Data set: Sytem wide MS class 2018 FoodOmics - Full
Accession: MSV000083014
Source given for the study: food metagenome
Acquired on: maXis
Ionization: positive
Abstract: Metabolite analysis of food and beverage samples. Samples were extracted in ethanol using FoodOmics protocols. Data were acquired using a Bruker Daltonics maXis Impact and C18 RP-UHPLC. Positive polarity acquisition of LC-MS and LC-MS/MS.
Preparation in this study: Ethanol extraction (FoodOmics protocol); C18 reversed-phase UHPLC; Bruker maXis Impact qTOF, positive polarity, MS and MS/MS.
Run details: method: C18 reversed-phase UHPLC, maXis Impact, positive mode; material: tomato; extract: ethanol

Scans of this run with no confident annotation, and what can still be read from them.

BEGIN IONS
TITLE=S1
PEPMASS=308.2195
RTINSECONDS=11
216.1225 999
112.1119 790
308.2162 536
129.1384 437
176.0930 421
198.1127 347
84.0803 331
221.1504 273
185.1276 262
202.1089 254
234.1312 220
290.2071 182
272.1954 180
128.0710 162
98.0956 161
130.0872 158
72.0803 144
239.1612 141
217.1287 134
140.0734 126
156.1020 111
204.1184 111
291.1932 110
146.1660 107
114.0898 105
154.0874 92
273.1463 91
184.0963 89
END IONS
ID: Ion C13H30N3O5+, likely [M+H]+ of C13H29N3O5; structure open.
Fragment ions: 72.0803 = C4H10N+; 84.0803 = C5H10N+; 98.0956 = C6H12N+; 112.1119 = C7H14N+; 128.0710 = C6H10NO2+; 129.1384 = C7H17N2+; 130.0872 = C6H12NO2+; 146.1660 = C7H20N3+; 156.1020 = C8H14NO2+; 198.1127 = C10H16NO3+; 216.1225 = C10H18NO4+ loss of C3H12N2O; 221.1504 = C9H21N2O4+ loss of C4H9NO; 239.1612 = C9H23N2O5+ loss of C4H7N; 272.1954 = C13H26N3O3+ loss of 2 H2O; 290.2071 = C13H28N3O4+ loss of H2O; 308.2162 = C13H30N3O5+ precursor
Possible structures for C13H29N3O5 [M+H]+ (probability): NCCCNCCCCNCC(=O)C(O)C(O)C(O)CO (in silico) (0.17); other (0.83)

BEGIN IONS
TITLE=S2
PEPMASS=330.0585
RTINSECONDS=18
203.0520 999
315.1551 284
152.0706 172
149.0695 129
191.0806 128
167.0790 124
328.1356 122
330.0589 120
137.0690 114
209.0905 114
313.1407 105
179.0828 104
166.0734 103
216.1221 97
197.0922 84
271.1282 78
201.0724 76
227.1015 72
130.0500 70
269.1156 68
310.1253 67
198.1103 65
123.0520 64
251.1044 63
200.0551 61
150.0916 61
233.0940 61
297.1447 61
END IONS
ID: Small ions: 152.0706 C8H10NO2+, 130.0500 C5H8NO3+. Formula: undetermined. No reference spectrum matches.

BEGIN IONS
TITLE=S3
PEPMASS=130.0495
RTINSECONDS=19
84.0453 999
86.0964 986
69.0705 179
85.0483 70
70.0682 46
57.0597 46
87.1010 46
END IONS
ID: Tentative composition C5H8NO3+. This ion alone may not settle the call. Some main peaks are unassigned, so the spectrum may be mixed.

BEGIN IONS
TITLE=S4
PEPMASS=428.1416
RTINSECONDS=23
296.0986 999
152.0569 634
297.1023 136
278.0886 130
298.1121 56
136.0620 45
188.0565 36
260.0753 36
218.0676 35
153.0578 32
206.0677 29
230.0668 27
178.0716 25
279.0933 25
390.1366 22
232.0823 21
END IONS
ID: Ion C16H22N5O9+, likely [M+H]+ of C16H21N5O9; structure open. Likely class: Purine nucleosides.
Fragment ions: 136.0620 = C5H6N5+; 152.0569 = C5H6N5O+; 278.0886 = C11H12N5O4+; 296.0986 = C11H14N5O5+

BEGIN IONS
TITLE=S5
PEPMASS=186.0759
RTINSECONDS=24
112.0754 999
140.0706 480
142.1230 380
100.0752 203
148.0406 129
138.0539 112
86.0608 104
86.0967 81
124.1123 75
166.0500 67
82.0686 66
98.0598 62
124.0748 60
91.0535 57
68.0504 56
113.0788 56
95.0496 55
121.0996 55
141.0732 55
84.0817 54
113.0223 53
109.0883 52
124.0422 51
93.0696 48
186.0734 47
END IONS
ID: Tentative composition C8H12NO4+.
Fragment ions: 68.0504 = C4H6N+; 84.0817 = C5H10N+; 86.0608 = C4H8NO+; 86.0967 = C5H12N+ loss of C3O4; 91.0535 = C7H7+ loss of CH5NO4; 93.0696 = C7H9+ loss of CH3NO4; 95.0496 = C6H7O+ loss of C2H5NO3; 98.0598 = C5H8NO+ loss of C3H4O3; 100.0752 = C5H10NO+ loss of C3H2O3; 112.0754 = C6H10NO+ loss of C2H2O3; 113.0223 = C5H5O3+ loss of C3H7NO; 124.0748 = C7H10NO+ loss of CH2O3; 140.0706 = C7H10NO2+ loss of CH2O2

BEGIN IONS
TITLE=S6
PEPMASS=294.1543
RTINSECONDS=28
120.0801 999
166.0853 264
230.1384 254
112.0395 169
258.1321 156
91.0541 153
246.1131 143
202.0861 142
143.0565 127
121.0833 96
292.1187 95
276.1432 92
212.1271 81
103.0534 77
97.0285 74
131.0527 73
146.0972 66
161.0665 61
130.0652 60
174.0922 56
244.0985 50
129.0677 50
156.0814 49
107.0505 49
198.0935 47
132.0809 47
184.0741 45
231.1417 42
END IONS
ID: Tentative composition C12H24NO7+.
Fragment ions: 91.0541 = C7H7+; 97.0285 = C5H5O2+; 103.0534 = C8H7+; 112.0395 = C5H6NO2+; 120.0801 = C8H10N+; 130.0652 = C9H8N+; 132.0809 = C9H10N+; 146.0972 = C10H12N+; 156.0814 = C11H10N+; 166.0853 = C9H12NO2+; 174.0922 = C11H12NO+; 212.1271 = C11H18NO3+ loss of CH6O4; 230.1384 = C11H20NO4+ loss of CH2O2 + H2O; 276.1432 = C12H22NO6+ loss of H2O

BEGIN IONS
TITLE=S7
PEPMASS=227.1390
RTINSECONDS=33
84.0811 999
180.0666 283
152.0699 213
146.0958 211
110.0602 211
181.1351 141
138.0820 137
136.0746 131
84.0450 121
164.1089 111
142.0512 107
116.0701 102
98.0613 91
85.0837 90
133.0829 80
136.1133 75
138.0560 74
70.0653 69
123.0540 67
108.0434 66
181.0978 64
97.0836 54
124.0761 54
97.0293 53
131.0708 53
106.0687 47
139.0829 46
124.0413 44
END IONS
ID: Tentative composition C11H19N2O3+. This ion alone may not settle the call.
Fragment ions: 70.0653 = C4H8N+; 84.0450 = C4H6NO+; 84.0811 = C5H10N+; 97.0293 = C5H5O2+; 108.0434 = C6H6NO+; 110.0602 = C6H8NO+; 116.0701 = C5H10NO2+; 124.0761 = C7H10NO+; 131.0708 = C6H11O3+ loss of C5H8N2; 146.0958 = C10H12N+ loss of CH7NO3; 152.0699 = C8H10NO2+ loss of C3H9NO; 181.0978 = C9H13N2O2+ loss of C2H6O

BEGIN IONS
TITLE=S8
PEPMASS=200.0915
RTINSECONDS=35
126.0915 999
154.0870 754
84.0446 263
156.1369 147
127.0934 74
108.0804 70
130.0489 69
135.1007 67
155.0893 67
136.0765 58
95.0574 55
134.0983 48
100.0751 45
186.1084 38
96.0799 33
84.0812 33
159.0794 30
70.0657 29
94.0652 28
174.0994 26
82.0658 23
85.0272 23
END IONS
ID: Tentative composition C9H14NO4+. This ion alone may not settle the call.
Fragment ions: 84.0446 = C4H6NO+; 100.0751 = C5H10NO+; 108.0804 = C7H10N+ loss of C2H4O4; 126.0915 = C7H12NO+ loss of C2H2O3; 130.0489 = C5H8NO3+ loss of C4H6O; 136.0765 = C8H10NO+ loss of CH2O2 + H2O; 154.0870 = C8H12NO2+ loss of CH2O2

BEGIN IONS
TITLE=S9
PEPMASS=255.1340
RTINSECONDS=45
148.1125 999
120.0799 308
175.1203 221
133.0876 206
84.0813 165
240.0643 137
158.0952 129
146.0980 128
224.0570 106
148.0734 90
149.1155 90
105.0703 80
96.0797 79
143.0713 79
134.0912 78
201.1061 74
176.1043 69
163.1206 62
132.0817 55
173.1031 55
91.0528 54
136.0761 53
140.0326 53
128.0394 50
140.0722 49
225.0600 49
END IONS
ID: Tentative composition C12H19N2O4+. This ion alone may not settle the call.
Fragment ions: 84.0813 = C5H10N+; 105.0703 = C8H9+; 120.0799 = C8H10N+; 132.0817 = C9H10N+; 133.0876 = C9H11N+•; 136.0761 = C8H10NO+; 148.1125 = C10H14N+

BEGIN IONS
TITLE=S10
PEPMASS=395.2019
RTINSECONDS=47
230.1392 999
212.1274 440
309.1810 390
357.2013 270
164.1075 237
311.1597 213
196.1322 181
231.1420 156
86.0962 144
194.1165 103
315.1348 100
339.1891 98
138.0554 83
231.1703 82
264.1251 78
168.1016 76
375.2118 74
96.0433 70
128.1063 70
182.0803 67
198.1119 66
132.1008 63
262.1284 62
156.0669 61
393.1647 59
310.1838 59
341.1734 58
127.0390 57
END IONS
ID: Small ions: 164.1075 C10H14NO+, 138.0554 C7H8NO2+, 127.0390 C6H7O3+, 86.0962 C5H12N+. Ranked ion formulas (unconfirmed): C16H31N2O9+, score 0.10. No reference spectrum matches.

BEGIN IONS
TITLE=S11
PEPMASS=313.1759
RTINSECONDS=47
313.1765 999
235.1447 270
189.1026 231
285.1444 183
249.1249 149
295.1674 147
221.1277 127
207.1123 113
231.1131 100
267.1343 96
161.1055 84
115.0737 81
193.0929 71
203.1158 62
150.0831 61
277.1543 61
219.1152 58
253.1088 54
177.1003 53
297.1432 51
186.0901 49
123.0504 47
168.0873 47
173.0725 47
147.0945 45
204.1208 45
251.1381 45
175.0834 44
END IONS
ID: Precursor loses C2H4 to 285.1444, 2 H2O to 277.1543, C2H6O to 267.1343. Ranked ion formulas (unconfirmed): C15H25N2O5+, score 0.77. If right, neutral C15H24N2O5, [M+H]+. Assuming C15H25N2O5+: fragment formulas: 297.1432 C14H21N2O5+, 285.1444 C13H21N2O5+, 277.1543 C15H21N2O3+, 267.1343 C13H19N2O4+, 251.1381 C13H19N2O3+, 235.1447 C13H19N2O2+, 231.1131 C13H15N2O2+, 221.1277 C12H17N2O2+, 207.1123 C11H15N2O2+, 168.0873 C5H14NO5+. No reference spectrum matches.

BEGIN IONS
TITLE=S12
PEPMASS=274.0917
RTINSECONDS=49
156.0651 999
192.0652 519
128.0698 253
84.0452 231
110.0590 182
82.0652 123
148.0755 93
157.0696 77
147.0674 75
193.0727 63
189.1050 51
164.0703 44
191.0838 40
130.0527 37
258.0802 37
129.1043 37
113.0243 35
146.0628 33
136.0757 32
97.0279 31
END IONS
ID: Small ions: 82.0652 C5H8N+. Ranked ion formulas (unconfirmed): C11H16NO7+, score 0.42. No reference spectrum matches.

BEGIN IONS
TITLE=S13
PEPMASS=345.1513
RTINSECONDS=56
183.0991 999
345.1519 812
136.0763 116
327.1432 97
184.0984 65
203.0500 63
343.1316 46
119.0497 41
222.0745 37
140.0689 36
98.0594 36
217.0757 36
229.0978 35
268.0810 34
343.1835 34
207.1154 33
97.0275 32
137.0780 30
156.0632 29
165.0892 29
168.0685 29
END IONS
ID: Precursor loses C6H10O5 to 183.0991. Small ions: 136.0763 C8H10NO+. Formula: undetermined. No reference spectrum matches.

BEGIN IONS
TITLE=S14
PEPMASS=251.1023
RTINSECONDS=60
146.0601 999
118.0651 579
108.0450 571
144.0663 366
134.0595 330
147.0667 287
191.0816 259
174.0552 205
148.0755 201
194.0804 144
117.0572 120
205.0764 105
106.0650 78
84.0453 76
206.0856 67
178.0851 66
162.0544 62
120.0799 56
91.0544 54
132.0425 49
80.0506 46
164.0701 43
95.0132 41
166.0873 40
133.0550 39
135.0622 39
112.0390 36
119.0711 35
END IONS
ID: Tentative composition C12H15N2O4+.
Fragment ions: 84.0453 = C4H6NO+; 91.0544 = C7H7+; 95.0132 = C5H3O2+; 106.0650 = C7H8N+; 108.0450 = C6H6NO+; 117.0572 = C8H7N+•; 118.0651 = C8H8N+; 120.0799 = C8H10N+; 134.0595 = C8H8NO+; 144.0663 = C6H10NO3+; 146.0601 = C9H8NO+; 148.0755 = C9H10NO+; 162.0544 = C9H8NO2+ loss of C3H7NO2; 164.0701 = C9H10NO2+ loss of C3H5NO2; 174.0552 = C10H8NO2+ loss of C2H7NO2; 191.0816 = C10H11N2O2+ loss of C2H4O2; 194.0804 = C10H12NO3+ loss of C2H3NO

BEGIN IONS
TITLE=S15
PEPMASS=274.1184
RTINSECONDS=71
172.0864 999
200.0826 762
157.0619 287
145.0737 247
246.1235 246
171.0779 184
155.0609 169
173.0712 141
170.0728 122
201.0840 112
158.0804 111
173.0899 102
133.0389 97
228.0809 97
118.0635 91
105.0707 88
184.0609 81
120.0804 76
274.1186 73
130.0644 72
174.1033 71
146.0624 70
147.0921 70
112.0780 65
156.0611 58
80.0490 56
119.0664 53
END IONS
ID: Ion C14H16N3O3+, likely [M+H]+ of C14H15N3O3; structure open.
Fragment ions: 80.0490 = C5H6N+; 105.0707 = C8H9+; 120.0804 = C8H10N+; 130.0644 = C9H8N+; 133.0389 = C7H5N2O+; 147.0921 = C9H11N2+; 155.0609 = C10H7N2+; 158.0804 = C7H12NO3+; 170.0728 = C12H10O+•; 172.0864 = C10H10N3+; 173.0712 = C10H9N2O+; 174.1033 = C10H12N3+; 200.0826 = C11H10N3O+ loss of C3H6O2; 246.1235 = C13H16N3O2+ loss of CO; 274.1186 = C14H16N3O3+ precursor

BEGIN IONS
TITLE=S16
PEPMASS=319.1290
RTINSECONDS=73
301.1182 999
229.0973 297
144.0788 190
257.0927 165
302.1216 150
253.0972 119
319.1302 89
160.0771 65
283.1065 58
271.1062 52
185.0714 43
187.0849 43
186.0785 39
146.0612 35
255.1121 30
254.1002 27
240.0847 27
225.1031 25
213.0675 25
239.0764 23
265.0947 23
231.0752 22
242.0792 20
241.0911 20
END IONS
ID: Ion C16H19N2O5+, likely [M+H]+ of C16H18N2O5; structure open.
Fragment ions: 185.0714 = C11H9N2O+; 229.0973 = C13H13N2O2+ loss of C3H6O3; 253.0972 = C15H13N2O2+ loss of CH6O3; 257.0927 = C14H13N2O3+ loss of C2H6O2; 283.1065 = C16H15N2O3+ loss of 2 H2O; 301.1182 = C16H17N2O4+ loss of H2O; 319.1302 = C16H19N2O5+ precursor

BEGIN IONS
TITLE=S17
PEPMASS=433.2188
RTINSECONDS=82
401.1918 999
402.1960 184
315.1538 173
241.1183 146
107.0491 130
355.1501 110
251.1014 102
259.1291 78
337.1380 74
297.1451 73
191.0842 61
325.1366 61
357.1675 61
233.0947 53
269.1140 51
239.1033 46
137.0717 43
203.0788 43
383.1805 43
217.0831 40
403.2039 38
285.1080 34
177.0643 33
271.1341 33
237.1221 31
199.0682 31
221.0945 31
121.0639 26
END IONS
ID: Precursor loses CH4O to 401.1918. Small ions: 107.0491 C7H7O+. Ranked ion formulas (unconfirmed): C20H37N2O4S2+, score 0.36. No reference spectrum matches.

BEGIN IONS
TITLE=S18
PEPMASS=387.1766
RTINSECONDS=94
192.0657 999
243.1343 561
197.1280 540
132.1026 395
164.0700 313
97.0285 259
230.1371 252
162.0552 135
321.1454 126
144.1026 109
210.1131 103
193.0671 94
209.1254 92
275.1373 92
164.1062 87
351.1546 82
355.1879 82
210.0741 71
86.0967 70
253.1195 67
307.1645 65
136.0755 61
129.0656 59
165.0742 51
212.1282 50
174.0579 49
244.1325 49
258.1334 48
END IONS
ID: Tentative composition C17H27N2O8+.
Fragment ions: 86.0967 = C5H12N+; 97.0285 = C5H5O2+; 129.0656 = C5H9N2O2+; 132.1026 = C6H14NO2+; 136.0755 = C8H10NO+; 144.1026 = C7H14NO2+; 162.0552 = C9H8NO2+; 164.0700 = C9H10NO2+; 164.1062 = C10H14NO+; 192.0657 = C10H10NO3+; 197.1280 = C10H17N2O2+; 210.1131 = C11H16NO3+; 212.1282 = C11H18NO3+; 243.1343 = C11H19N2O4+; 244.1325 = C15H18NO2+; 258.1334 = C12H20NO5+; 307.1645 = C16H23N2O4+ loss of CH4O4; 321.1454 = C16H21N2O5+ loss of CH6O3; 351.1546 = C17H23N2O6+ loss of 2 H2O

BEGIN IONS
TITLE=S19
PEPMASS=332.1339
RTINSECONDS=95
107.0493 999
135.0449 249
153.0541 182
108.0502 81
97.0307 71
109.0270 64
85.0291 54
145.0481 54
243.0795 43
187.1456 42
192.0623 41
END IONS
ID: Tentative composition C14H22NO8+. The call may need more than this one scan.
Fragment ions: 85.0291 = C4H5O2+; 107.0493 = C7H7O+; 135.0449 = C8H7O2+; 153.0541 = C8H9O3+
